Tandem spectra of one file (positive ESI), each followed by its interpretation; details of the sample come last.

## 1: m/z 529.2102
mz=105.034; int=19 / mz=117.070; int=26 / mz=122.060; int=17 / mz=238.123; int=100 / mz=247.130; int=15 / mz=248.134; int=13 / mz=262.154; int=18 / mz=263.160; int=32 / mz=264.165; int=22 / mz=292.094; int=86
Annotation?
Small ions: 122.060 C7H8NO+, 117.070 C9H9+. No confident formula. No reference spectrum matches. It comes off at 323 s.

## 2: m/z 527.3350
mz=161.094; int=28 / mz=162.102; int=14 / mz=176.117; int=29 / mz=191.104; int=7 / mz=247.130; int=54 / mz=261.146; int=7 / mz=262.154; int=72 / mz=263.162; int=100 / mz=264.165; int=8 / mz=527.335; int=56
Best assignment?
No confident formula. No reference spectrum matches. It comes off at 323 s.

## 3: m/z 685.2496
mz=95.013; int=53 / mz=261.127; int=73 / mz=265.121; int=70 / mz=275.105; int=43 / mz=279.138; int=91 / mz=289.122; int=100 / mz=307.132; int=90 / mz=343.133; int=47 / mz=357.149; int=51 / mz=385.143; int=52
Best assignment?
Small ions: 95.013 C5H3O2+. No confident formula. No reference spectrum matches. It comes off at 324 s.

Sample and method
Source: Euphorbiaceae
Instrument: Q-Exactive Plus
Preparation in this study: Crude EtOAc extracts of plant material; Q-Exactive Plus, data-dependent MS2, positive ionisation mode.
Material: plant crude extract
Setting: New Caledonia
Extract: ethyl acetate
Method: Q-Exactive Plus, ddMS2, positive mode
Title: New Caledonian Euphorbiaceae part1
